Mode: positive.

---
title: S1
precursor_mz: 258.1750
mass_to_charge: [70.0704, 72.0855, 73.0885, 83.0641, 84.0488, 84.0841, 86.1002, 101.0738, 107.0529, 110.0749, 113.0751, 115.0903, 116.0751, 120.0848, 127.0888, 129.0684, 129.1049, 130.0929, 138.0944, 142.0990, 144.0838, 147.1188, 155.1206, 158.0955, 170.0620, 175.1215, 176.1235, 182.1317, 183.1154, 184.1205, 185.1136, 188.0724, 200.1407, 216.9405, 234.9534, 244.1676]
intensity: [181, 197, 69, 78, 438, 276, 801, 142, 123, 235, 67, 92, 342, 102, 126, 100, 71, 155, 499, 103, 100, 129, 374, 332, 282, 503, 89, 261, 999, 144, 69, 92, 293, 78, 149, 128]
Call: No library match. Formula: undetermined. RT 2.7 min.

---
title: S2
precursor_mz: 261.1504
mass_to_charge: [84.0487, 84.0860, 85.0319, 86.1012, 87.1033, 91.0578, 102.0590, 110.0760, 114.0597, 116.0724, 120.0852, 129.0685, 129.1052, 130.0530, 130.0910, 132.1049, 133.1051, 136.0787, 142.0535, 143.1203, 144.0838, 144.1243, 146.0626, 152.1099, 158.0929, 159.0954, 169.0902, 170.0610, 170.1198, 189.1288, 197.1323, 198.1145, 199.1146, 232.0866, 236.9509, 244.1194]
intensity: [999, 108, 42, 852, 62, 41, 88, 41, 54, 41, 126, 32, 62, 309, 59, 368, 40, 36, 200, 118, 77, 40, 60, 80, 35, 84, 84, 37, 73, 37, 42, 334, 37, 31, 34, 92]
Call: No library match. Formula: undetermined. Small ions: 143.1203 C7H15N2O+. RT 2.5 min.

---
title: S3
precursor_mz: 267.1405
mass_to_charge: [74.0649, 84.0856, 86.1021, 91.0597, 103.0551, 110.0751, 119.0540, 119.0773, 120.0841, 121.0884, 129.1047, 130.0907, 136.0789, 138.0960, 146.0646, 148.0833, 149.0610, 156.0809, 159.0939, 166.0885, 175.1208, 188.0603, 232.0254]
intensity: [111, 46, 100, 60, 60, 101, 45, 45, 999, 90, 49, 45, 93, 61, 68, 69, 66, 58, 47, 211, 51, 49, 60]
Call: Tentative composition C18H19O2+. This spectrum alone may not be enough to confirm it. Some main peaks are unassigned, so the spectrum may be mixed. RT 2.4 min.

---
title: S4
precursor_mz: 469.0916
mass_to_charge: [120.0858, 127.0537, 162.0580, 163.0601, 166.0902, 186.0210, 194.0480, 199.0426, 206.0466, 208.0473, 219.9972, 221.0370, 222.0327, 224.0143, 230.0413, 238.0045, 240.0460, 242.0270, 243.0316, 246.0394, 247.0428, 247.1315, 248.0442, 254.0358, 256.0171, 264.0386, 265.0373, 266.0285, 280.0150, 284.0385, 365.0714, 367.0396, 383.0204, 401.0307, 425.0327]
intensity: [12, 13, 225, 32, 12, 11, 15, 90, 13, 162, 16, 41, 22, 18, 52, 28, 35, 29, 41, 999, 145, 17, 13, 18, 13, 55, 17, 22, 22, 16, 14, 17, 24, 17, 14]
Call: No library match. Candidate ion formulas, none certain: C19H21N2O10S+ (score 0.15, explains 100%). RT 0.9 min.

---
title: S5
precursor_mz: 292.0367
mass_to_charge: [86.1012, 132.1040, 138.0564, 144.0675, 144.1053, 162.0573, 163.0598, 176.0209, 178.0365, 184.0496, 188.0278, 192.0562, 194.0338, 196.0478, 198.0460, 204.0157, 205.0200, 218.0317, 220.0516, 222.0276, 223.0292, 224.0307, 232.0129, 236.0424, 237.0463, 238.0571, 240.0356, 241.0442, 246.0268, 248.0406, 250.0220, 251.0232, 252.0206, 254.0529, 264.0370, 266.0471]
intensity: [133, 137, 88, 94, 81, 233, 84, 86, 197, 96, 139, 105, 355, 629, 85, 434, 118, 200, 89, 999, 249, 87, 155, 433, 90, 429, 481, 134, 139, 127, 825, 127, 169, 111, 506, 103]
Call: Reads as metal adduct ion. (p = 0.74). RT 0.6 min.

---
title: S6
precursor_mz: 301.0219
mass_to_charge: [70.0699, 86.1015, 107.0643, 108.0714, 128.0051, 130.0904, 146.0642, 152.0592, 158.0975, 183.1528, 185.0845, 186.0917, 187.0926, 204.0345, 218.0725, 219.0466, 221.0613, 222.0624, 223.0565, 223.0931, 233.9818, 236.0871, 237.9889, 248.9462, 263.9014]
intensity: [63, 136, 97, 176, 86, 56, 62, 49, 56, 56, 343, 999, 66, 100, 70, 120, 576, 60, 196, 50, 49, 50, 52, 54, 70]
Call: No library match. Candidate ion formulas, none certain: C12H14ClN2OS2+ (score 0.09, explains 56%). RT 1.8 min.

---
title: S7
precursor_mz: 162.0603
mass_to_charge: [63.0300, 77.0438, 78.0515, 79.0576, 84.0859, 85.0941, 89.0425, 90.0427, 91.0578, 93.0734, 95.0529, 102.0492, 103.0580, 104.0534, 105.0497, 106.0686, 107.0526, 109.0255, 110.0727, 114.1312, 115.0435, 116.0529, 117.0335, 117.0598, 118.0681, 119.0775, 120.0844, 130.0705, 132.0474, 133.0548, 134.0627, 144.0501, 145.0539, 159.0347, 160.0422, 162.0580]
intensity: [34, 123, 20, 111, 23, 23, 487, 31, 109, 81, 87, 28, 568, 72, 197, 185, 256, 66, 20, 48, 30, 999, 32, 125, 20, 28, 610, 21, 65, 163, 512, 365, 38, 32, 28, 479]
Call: Tentative composition C6H12NO2S+. A better scan would help confirm this. (p = 0.66). RT 0.9 min.
Fragment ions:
  77.0438: C3H9S+ loss of C3H3NO2
  89.0425: C4H9S+ loss of C2H3NO2
  91.0578: C4H11S+ loss of C2HNO2
  103.0580: C5H11S+ loss of CHNO2
  104.0534: C4H10NS+ loss of C2H2O2
  106.0686: C4H12NS+ loss of C2O2
  107.0526: C4H11OS+ loss of C2HNO
  116.0529: C5H10NS+ loss of CH2O2
  132.0474: C5H10NOS+ loss of CH2O
  144.0501: C6H10NOS+ loss of H2O
  162.0580: C6H12NO2S+ precursor

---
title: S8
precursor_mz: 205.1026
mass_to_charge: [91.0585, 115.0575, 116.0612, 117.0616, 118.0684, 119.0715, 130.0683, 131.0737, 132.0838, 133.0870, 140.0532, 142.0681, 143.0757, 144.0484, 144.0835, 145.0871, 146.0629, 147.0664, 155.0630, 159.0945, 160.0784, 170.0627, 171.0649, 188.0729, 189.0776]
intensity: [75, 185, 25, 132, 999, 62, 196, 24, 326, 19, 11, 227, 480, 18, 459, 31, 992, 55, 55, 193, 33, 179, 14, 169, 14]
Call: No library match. Candidate ion formulas, none certain: C8H17N2O2S+ (score 0.78, explains 69%). The first would be C8H16N2O2S as [M+H]+. Under C8H17N2O2S+: fragments: 146.0629 C6H12NOS+, 144.0835 C7H14NS+, 142.0681 C7H12NS+, 132.0838 C6H14NS+, 130.0683 C6H12NS+, 118.0684 C5H12NS+, 115.0575 C6H11S+, 91.0585 C4H11S+. RT 2.1 min.

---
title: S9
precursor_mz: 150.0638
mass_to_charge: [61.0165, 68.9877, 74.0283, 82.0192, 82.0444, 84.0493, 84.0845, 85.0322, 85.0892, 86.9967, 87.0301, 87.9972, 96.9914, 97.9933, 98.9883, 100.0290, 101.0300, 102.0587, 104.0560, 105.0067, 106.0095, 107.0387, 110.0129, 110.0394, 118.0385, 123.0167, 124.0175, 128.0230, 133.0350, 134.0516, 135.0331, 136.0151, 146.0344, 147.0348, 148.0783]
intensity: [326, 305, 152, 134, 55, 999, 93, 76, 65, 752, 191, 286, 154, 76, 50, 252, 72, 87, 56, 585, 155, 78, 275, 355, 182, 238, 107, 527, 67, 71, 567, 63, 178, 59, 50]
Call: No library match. Formula: undetermined. Precursor loses CH4O to 118.0385, C2H7N to 105.0067. RT 0.4 min.

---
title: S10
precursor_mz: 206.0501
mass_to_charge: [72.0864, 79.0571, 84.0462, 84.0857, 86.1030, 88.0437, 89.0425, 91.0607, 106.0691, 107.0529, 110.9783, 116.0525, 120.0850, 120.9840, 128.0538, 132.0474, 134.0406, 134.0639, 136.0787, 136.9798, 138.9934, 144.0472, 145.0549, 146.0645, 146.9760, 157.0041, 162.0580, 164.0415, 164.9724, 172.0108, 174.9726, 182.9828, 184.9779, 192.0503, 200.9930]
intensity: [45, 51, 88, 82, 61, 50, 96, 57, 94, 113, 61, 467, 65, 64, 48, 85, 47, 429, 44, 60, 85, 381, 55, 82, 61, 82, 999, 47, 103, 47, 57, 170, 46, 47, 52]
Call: Tentative composition C7H12NO4S+. A better scan would help confirm this. (p = 0.67). RT 0.8 min.
Fragment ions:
  84.0462: C4H6NO+
  89.0425: C4H9S+
  106.0691: C4H12NS+ loss of C3O4
  107.0529: C4H11OS+ loss of C3HNO3
  116.0525: C5H10NS+ loss of C2H2O4
  128.0538: C6H10NS+ loss of CH2O4
  132.0474: C5H10NOS+ loss of C2H2O3
  134.0639: C5H12NOS+ loss of C2O3
  144.0472: C6H10NOS+ loss of CH2O3
  146.9760: C4H3O4S+ loss of C3H9N
  162.0580: C6H12NO2S+ loss of CO2

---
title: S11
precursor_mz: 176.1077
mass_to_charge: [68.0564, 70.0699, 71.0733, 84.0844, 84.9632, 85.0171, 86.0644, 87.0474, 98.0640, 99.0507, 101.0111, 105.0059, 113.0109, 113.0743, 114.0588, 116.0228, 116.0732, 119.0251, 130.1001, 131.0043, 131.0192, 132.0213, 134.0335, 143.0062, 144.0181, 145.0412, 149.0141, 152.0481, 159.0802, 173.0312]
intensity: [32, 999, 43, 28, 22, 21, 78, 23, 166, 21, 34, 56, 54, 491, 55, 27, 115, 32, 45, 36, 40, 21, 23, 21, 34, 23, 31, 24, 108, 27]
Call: Tentative composition C11H14NO+. Another ion of the same compound would help confirm this. Some main peaks are unassigned, so the spectrum may be mixed. RT 0.3 min.

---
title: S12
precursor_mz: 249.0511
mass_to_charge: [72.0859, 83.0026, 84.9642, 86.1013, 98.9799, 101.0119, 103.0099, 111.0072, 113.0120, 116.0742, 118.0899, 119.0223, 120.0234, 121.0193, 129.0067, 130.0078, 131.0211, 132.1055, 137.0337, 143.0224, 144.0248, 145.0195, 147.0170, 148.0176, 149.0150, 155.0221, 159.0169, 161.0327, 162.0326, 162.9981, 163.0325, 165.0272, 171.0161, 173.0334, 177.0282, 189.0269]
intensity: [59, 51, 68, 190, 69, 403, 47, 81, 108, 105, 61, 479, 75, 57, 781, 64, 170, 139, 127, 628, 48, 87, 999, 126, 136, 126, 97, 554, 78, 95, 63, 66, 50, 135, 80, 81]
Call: Probably not a sample metabolite as such: calcium adduct ion, CaC11H14N2Cl+. (p = 0.58). RT 0.4 min.

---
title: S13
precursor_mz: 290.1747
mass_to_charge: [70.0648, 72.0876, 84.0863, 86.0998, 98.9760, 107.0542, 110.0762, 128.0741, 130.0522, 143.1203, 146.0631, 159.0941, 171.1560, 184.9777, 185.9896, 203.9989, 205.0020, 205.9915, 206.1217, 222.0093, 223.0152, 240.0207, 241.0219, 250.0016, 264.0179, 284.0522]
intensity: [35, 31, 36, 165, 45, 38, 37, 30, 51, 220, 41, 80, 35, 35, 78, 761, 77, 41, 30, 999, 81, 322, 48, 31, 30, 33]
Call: Tentative composition C12H24N3O5+. A better scan would help confirm this. Some main peaks are unassigned, so the spectrum may be mixed. RT 1.5 min.

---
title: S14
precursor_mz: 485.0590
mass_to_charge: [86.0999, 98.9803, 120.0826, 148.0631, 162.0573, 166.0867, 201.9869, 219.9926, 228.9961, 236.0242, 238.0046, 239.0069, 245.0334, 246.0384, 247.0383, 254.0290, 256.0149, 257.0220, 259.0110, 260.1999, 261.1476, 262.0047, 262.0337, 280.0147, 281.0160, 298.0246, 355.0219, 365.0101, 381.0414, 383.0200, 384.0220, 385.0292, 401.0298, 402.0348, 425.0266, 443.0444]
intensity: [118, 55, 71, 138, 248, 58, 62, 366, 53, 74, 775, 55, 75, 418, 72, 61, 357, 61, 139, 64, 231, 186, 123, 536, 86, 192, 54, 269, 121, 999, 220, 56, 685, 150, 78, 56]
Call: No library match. Formula: undetermined. RT 0.9 min.

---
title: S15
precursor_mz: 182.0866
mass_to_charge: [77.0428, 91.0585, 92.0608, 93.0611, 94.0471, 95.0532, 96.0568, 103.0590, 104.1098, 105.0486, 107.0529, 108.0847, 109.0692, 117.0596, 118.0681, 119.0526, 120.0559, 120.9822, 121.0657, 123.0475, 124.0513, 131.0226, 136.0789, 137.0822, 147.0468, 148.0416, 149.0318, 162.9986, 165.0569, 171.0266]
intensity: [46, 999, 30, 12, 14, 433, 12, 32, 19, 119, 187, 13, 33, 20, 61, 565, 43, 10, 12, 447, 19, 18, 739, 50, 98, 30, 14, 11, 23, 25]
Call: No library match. Candidate ion formulas, none certain: C6H16NO3S+ (score 0.58, explains 65%). The first would be C6H15NO3S as [M+H]+. Under C6H16NO3S+: assigned ions: 147.0468 C6H11O2S+, 136.0789 C5H14NOS+, 123.0475 C4H11O2S+, 119.0526 C5H11OS+, 118.0681 C5H12NS+, 107.0529 C4H11OS+, 91.0585 C4H11S+, 77.0428 C3H9S+. RT 0.4 min.

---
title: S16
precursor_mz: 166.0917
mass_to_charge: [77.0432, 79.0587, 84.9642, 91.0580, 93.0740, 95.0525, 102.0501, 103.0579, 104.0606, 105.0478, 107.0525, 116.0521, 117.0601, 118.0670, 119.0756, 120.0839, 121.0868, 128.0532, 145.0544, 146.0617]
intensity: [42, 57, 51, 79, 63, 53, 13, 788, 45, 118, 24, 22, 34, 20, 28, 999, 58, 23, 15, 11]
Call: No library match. Candidate ion formulas, none certain: C6H16NO2S+ (score 0.35, explains 61%). RT 1.3 min.

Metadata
Source: Mus musculus
MS platform: impact
Latitude and longitude as deposited: 32.84 N, 117.26 W
Material: feces
Extract: 50% methanol
Method: LC-MS C18 positive ESI, maXis Impact
Infection phase: post
Health: healthy
Time: day 17 post-infection
Treatment: uninfected control
